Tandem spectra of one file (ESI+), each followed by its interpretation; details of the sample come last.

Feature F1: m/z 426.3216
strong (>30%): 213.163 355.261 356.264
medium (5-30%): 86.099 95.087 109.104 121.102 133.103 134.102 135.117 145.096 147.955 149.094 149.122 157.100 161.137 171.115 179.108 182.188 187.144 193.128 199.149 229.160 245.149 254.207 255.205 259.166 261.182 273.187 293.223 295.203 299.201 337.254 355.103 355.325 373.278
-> Ion formula C24H44NO5+; adduct and structure open. tR 5.5 min.

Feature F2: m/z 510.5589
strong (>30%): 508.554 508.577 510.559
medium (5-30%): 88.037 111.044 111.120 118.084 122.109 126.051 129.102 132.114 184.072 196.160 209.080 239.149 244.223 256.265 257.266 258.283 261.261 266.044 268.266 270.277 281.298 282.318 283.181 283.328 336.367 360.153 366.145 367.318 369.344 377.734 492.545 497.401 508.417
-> Ion formula probably C34H72NO+. This scan alone may not settle the call. Some main peaks are unassigned, so the spectrum may be mixed. tR 8.8 min.

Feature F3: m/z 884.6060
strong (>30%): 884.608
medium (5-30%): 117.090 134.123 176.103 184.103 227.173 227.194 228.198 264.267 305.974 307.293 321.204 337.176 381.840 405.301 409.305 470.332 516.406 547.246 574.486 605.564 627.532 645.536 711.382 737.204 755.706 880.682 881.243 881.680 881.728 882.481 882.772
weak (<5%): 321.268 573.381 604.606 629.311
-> Ion formula C46H87NNaO13+; adduct and structure open. This ion alone may not settle the call. tR 10.7 min.

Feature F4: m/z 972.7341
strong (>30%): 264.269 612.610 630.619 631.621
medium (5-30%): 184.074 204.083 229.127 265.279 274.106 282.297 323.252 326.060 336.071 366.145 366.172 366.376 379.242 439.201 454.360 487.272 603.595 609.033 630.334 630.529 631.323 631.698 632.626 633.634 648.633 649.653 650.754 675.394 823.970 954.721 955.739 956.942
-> C54H102NO13+; most likely C54H101NO13 as [M+H]+. No structure assigned. Likely class: Sphingolipids. Confidence 0.88. tR 7.6 min.
Fragment ions: 264.269 C18H34N+ | 274.106 C12H18O7+• | 336.071 C15H14NO8+ | 366.145 C22H22O5+• | 366.172 C22H24NO4+ | 379.242 C29H31+ | 439.201 C25H29NO6+• | 454.360 C34H46+• | 487.272 C28H39O7+ | 612.610 C42H78NO+ | 630.529 C36H72NO7+ | 630.619 C42H80NO2+ | 648.633 C42H82NO3+ | 675.394 C34H59O13+ | 954.721 C54H100NO12+ (H2O lost)

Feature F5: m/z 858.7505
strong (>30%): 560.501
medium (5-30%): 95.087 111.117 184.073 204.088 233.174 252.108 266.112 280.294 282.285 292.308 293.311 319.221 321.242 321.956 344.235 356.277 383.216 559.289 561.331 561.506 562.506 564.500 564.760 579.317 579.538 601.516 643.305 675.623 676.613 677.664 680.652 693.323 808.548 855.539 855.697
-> Ion formula probably C54H100NO6+. This scan alone may not settle the call. Confidence 0.78. tR 8.0 min.
Fragment ions: 111.117 C8H15+ | 204.088 C8H14NO5+ | 321.242 C20H33O3+ | 562.506 C32H68NO6+ | 564.500 C35H66NO4+ | 579.538 C37H71O4+ | 677.664 C48H85O+

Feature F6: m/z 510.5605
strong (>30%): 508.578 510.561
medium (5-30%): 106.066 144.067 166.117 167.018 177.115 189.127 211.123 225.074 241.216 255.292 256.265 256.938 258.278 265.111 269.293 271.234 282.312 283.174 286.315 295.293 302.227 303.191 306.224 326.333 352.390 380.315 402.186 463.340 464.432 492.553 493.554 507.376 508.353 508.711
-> Ion formula probably C34H72NO+. This scan alone may not settle the call. tR 8.9 min.

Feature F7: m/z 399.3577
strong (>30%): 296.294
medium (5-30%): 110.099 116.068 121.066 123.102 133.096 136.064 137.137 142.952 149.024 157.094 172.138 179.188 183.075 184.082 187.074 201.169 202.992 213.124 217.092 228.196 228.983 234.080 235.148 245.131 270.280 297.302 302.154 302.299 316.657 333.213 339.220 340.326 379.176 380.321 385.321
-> C23H47N2O3+; most likely C23H46N2O3 as [M+H]+. No structure assigned. Likely class: Carboxylic acids and derivatives. Confidence 0.85. tR 6.7 min.
Fragment ions: 228.196 C13H26NO2+ | 270.280 C17H36NO+ | 296.294 C19H38NO+
Chance of each structure for C23H46N2O3 [M+H]+: pendecamaine, CCCCCCCCCCCCCCCC(=O)NCCC[N+](C)(C)CC(=O)[O-] 0.49 | none of these 0.51

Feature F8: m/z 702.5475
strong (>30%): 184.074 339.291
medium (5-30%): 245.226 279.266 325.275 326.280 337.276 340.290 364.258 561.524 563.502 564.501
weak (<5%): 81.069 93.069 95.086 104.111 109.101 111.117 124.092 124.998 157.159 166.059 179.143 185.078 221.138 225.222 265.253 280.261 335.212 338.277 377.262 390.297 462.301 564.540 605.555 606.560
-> Ion formula probably C39H77NO7P+. This scan alone may not settle the call. Confidence 0.69. tR 10.6 min.
Fragment ions: 225.222 C15H29O+ | 245.226 C18H29+ | 325.275 C20H37O3+ | 337.276 C21H37O3+ | 339.291 C21H39O3+ | 561.524 C37H69O3+ | 563.502 C36H67O4+ | 564.501 C35H66NO4+

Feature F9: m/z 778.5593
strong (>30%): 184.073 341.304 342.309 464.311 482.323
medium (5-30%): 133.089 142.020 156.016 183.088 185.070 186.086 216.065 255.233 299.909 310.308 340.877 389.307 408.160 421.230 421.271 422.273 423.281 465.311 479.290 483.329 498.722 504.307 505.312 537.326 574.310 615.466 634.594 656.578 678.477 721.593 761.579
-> Ion formula probably C41H81NO10P+. This scan alone may not settle the call. tR 7.5 min.

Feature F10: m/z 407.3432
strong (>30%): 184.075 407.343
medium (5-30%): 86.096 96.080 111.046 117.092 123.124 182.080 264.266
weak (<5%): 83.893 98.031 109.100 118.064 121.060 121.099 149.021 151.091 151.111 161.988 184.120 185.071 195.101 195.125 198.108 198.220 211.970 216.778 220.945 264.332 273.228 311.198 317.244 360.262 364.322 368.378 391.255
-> By mass alone: 96.080 C6H10N+, 86.096 C5H12N+. No confident formula. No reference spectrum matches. tR 8.8 min.

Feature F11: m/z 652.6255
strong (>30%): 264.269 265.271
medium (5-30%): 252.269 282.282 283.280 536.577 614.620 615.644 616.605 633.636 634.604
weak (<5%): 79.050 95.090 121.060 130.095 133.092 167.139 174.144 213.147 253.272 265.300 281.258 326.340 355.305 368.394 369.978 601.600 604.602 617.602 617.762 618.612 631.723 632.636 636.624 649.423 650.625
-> C41H82NO4+; most likely C41H81NO4 as [M+H]+. No structure assigned. Likely class: Sphingolipids. Confidence 0.94. tR 10.7 min.
Fragment ions: 252.269 C17H34N+ | 264.269 C18H34N+ | 536.577 C36H74NO+ | 616.605 C41H78NO2+ (2 H2O lost)

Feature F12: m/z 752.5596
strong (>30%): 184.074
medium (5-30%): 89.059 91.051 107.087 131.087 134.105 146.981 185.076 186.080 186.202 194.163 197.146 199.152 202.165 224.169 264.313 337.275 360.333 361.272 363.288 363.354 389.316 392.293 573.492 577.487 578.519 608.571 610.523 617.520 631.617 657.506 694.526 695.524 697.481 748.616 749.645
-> Ion formula probably C43H79NO7P+. tR 9.0 min.
Fragment ions: 131.087 C10H11+ | 337.275 C21H37O3+ | 363.288 C23H39O3+ | 392.293 C20H43NO4P+ | 610.523 C40H68NO3+

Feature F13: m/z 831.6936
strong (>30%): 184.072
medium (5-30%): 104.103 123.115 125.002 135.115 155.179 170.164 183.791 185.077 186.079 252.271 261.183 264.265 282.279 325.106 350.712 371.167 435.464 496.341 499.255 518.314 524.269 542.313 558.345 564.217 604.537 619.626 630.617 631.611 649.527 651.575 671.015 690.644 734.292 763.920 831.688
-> Ion formula probably C47H96N2O7P+. tR 6.8 min.

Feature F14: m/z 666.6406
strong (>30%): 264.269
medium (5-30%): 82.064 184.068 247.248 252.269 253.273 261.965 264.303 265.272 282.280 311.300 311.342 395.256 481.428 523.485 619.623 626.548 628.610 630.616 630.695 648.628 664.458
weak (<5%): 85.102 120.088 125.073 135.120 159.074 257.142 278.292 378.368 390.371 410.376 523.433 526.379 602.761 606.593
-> Probably Cer 42:1;O3, C42H83NO4, as [M+H]+. Confidence 0.75. tR 10.1 min.
Fragment ions: 252.269 C17H34N+ | 264.269 C18H34N+ | 282.280 C18H36NO+ | 481.428 C30H57O4+ | 630.616 C42H80NO2+ (2 H2O lost) | 648.628 C42H82NO3+ (H2O lost)

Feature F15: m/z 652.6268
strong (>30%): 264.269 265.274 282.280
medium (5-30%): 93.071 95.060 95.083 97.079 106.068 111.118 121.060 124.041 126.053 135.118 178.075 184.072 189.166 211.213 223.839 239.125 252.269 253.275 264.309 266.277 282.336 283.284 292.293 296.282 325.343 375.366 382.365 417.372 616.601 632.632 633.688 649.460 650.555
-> C41H82NO4+; most likely C41H81NO4 as [M+H]+. No structure assigned. This scan alone may not settle the call. Confidence 0.90. tR 10.6 min.
Fragment ions: 93.071 C7H9+ | 111.118 C8H15+ | 135.118 C10H15+ | 252.269 C17H34N+ | 264.269 C18H34N+ | 282.280 C18H36NO+ | 616.601 C41H78NO2+ (2 H2O lost)

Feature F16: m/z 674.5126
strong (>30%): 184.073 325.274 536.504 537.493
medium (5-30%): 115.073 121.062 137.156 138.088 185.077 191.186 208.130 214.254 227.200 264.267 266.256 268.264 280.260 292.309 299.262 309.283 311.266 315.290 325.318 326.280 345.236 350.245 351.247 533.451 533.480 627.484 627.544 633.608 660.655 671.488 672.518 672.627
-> Ion formula probably C37H73NO7P+. tR 10.6 min.

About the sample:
Source: Homo sapiens sputum microbiota with fermented food microbes
Instrument: maXis
Study design: Co-cultures of cystic fibrosis sputum samples with fermented food samples were grown in the WinCF system. Designs include fermented foods alone, sputum alone, sputum with food, and fermented foods at varying pH.
Sample metadata: material: cystic fibrosis sputum; treatment: co-culture with fermented food FF12
Dataset: CF Sputum vs. Food
Keywords: sputum
Accession: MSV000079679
